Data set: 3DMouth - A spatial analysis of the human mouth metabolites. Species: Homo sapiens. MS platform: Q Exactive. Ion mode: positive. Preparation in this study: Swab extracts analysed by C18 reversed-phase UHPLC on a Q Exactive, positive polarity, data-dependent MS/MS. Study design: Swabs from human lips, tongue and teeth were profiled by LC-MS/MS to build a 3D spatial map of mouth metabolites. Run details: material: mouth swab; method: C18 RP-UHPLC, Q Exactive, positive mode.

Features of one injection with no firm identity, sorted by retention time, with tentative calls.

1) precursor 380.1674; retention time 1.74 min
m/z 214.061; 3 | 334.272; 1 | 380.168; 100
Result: Ion C18H23N5NaO3+, likely [M+Na]+ of C18H23N5O3; structure open. This ion alone may not settle the call.

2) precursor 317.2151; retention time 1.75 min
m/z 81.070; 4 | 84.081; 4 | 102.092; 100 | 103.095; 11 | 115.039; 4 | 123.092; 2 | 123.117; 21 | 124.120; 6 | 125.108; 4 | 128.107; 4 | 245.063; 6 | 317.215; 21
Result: Ion C16H30NO5+, likely [M+H]+ of C16H29NO5; structure open. The selected precursor is its M+1 isotope peak.

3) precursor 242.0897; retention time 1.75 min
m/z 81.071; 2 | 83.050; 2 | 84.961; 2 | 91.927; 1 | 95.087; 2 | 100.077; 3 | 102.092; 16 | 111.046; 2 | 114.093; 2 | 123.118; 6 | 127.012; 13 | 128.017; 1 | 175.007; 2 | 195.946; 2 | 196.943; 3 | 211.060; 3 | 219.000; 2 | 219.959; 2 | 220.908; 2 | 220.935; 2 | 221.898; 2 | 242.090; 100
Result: The ion is C11H13N3NaO2+. This ion alone may not settle the call.

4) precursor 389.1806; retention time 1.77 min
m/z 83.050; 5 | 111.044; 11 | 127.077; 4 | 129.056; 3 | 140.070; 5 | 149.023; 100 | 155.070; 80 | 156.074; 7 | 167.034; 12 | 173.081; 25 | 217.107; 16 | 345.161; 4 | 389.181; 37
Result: Tentatively 1,4,7,14,17-pentaoxacyclotricosane-8,13,18,23-tetrone, O=C1CCCCC(=O)OCCOC(=O)CCCCC(=O)OCCOCCO1 (C18H28O9, [M+H]+).
Possible structures for C18H28O9 [M+H]+ (probability): 1,4,7,14,17-pentaoxacyclotricosane-8,13,18,23-tetrone, O=C1CCCCC(=O)OCCOC(=O)CCCCC(=O)OCCOCCO1: 0.64 | something else: 0.36
Peak formulas, by exact mass: m/z 389.181 precursor | m/z 217.107 C10H17O5+ | m/z 173.081 C8H13O4+ | m/z 167.034 C8H7O4+ | m/z 149.023 C8H5O3+ | m/z 111.044 C6H7O2+ | m/z 83.050 C5H7O+

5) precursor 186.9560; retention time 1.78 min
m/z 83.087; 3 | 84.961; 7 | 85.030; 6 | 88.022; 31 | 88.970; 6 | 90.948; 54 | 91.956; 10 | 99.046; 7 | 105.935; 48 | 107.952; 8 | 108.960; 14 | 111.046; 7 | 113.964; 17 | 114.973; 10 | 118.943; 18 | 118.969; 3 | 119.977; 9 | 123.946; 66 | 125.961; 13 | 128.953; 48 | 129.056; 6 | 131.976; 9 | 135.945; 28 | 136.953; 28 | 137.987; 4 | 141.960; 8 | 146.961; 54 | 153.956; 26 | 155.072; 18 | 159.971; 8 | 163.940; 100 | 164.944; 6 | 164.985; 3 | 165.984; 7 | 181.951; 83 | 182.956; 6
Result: Reads as inorganic or metal-containing ion.

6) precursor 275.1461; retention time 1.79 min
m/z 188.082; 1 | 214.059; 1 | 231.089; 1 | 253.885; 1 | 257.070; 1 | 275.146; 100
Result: Tentative composition C11H24NaO6+. This ion alone may not settle the call.

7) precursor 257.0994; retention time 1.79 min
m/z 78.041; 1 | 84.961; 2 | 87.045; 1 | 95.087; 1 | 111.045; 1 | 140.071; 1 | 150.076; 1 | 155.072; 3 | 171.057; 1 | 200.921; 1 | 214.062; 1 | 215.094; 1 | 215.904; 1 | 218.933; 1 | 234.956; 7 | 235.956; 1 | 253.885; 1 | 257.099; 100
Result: The ion is C10H18NaO6+. This ion alone may not settle the call.

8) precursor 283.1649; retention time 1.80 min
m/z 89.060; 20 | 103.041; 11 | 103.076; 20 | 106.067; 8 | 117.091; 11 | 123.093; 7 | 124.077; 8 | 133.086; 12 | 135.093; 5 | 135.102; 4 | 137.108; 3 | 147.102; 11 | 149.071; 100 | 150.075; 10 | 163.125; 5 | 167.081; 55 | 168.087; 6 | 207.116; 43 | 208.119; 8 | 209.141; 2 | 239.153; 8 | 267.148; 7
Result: Tentative composition C14H23N2O4+.
Peak formulas, by exact mass: m/z 167.081 C8H11N2O2+ | m/z 149.071 C8H9N2O+ | m/z 147.102 C7H15O3+ | m/z 135.102 C6H15O3+ | m/z 135.093 C8H11N2+ | m/z 124.077 C7H10NO+ | m/z 123.093 C7H11N2+ | m/z 117.091 C6H13O2+ | m/z 106.067 C7H8N+ | m/z 103.076 C5H11O2+ | m/z 103.041 C4H7O3+
